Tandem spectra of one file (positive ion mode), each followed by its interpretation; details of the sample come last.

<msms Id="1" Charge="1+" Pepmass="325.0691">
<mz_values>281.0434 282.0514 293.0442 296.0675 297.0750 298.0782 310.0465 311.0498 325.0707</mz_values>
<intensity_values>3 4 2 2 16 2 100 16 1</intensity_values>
<ion>"" "" "" "" "C17H13O5+ loss of CO" "" "C17H10O6+•" "" "precursor"</ion>
</msms>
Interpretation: Likely Sterigmatocystin, COc1cc2c(c3oc4cccc(O)c4c(=O)c13)C1C=COC1O2 or a close isomer (C18H12O6, [M+H]+). It comes off at 9.1 min.
Candidates for C18H12O6 [M+H]+, with the chance of each: Sterigmatocystin, COc1cc2c(c3oc4cccc(O)c4c(=O)c13)C1C=COC1O2, p=0.40; not listed, p=0.60

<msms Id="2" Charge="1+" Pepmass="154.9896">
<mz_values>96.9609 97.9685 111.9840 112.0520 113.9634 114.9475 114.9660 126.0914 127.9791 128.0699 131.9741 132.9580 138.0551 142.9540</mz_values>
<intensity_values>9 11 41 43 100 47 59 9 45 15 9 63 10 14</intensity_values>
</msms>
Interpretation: Likely inorganic or metal-containing ion. It comes off at 9.1 min.

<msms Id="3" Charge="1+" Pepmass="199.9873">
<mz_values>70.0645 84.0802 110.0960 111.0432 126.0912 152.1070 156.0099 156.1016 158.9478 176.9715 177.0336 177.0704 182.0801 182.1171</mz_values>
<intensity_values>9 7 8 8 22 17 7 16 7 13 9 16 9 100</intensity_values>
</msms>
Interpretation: Not annotated. It comes off at 9.1 min.

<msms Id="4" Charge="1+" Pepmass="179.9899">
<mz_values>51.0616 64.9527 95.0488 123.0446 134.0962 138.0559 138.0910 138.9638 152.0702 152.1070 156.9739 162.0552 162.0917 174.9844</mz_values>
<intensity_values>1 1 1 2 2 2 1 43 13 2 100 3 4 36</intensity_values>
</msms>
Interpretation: Likely inorganic or metal-containing ion. It comes off at 9.1 min.

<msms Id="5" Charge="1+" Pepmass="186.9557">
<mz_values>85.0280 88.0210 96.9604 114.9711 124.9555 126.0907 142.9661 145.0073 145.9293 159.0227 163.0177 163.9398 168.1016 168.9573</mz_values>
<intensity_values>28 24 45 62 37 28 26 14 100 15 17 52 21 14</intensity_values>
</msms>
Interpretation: Likely inorganic or metal-containing ion. This scan alone may not settle the call. It comes off at 9.1 min.

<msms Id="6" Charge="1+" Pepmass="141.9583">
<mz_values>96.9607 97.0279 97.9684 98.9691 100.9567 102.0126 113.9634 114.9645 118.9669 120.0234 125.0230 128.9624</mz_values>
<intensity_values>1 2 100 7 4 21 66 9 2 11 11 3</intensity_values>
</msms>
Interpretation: Likely inorganic or metal-containing ion. It comes off at 9.2 min.

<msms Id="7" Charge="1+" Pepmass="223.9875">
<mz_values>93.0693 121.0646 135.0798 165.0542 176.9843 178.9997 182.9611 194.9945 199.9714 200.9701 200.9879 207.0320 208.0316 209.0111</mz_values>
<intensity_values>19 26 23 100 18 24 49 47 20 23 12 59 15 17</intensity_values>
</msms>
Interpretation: Unassigned. It comes off at 9.3 min.

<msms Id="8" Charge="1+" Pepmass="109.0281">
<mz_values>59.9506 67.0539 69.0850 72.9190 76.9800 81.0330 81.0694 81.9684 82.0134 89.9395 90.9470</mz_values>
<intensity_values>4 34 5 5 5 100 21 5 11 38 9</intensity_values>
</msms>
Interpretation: Ion C6H5O2+, likely [M+H]+ of C6H4O2; structure open. Some main peaks are unassigned, so the spectrum may be mixed. It comes off at 9.4 min.

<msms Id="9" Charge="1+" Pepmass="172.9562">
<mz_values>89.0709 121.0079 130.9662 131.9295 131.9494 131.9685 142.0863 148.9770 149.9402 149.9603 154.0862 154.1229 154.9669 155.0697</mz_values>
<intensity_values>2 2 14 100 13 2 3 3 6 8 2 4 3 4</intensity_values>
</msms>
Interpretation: Likely inorganic or metal-containing ion. It comes off at 9.4 min.

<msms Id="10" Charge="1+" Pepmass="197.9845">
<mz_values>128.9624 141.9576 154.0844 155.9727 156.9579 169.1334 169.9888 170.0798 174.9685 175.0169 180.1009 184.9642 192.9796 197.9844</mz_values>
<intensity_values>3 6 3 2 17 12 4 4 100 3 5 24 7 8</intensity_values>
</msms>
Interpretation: Likely inorganic or metal-containing ion. It comes off at 9.4 min.

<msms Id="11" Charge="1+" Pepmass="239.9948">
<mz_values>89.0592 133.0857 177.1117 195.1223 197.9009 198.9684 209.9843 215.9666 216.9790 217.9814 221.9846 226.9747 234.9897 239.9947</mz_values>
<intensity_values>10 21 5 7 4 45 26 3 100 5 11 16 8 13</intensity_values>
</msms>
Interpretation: Likely inorganic or metal-containing ion. It comes off at 9.4 min.

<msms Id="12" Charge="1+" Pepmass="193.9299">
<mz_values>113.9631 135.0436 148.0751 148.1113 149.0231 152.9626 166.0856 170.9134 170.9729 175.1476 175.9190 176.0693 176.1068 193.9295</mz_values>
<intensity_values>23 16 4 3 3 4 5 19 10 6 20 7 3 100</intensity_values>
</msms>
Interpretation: Reads as iron adduct ion (FeC3H5NO3Cl+). It comes off at 9.4 min.

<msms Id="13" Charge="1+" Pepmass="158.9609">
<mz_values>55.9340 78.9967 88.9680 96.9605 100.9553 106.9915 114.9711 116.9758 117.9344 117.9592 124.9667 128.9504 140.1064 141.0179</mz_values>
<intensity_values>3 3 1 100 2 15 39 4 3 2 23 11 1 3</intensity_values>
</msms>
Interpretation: Likely inorganic or metal-containing ion. It comes off at 9.5 min.

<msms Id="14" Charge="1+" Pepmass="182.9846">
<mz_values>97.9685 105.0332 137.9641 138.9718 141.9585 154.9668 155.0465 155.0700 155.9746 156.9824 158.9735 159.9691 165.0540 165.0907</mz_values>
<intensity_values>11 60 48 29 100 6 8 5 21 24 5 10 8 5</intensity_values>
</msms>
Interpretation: Likely inorganic or metal-containing ion. It comes off at 9.5 min.

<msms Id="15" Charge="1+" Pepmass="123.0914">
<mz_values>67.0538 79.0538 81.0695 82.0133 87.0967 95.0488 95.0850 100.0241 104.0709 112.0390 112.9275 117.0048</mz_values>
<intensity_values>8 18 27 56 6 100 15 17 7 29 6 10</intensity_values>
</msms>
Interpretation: Tentative composition C7H11N2+. This spectrum alone may not be enough to confirm it. Some main peaks are unassigned, so the spectrum may be mixed. It comes off at 9.5 min.

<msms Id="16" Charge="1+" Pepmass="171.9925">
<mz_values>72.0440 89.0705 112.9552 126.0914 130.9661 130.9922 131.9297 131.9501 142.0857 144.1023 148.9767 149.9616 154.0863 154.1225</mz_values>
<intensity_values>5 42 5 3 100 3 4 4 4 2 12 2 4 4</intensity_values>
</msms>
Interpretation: Reads as iron adduct ion (FeC4H8N2O2+). It comes off at 9.6 min.

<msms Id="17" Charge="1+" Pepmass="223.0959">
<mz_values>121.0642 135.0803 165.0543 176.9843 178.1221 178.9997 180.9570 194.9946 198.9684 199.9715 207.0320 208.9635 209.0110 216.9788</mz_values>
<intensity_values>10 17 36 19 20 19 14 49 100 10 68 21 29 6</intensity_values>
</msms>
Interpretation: Small ions: 135.0803 C9H11O+, 121.0642 C8H9O+. It comes off at 9.8 min.

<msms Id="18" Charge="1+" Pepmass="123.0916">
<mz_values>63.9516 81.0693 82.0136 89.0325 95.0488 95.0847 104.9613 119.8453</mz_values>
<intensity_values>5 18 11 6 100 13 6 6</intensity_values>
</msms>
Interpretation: Small ions: 81.0693 C6H9+. It comes off at 9.9 min.

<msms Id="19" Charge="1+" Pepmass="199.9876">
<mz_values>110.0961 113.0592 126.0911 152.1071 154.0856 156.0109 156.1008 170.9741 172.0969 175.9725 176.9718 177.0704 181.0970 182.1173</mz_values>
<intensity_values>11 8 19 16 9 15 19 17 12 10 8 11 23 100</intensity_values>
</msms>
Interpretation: No annotation. It comes off at 9.9 min.

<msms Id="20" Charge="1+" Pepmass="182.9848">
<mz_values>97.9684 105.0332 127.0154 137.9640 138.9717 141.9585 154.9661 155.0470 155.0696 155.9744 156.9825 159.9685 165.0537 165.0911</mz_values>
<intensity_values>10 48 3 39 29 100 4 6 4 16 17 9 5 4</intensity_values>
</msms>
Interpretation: Likely inorganic or metal-containing ion. It comes off at 10.0 min.

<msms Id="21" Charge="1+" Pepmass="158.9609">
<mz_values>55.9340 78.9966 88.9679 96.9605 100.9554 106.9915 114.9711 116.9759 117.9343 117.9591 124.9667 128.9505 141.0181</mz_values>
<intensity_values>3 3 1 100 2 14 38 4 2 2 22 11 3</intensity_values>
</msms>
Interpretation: Likely inorganic or metal-containing ion. It comes off at 10.0 min.

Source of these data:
Source: Aspergillus sp. 3G and Phellinus noxius
MS platform: LTQ Orbitrap Elite
Preparation in this study: Coculture extract analysed by LC-MS/MS on an LTQ Orbitrap Elite in positive mode.
Study design: Aspergillus strain 3G was cocultured with the wood-rotting fungus Phellinus noxius and the extract was analysed by LC-MS/MS. The dataset supports molecular networking, with fellutamides as a keyword of interest.
This injection: treatment: co-culture with Phellinus noxius; strain: 3G; method: positive mode, LTQ Orbitrap Elite
Dataset: Aspergillus 3G cocultured with Phellinus noxius
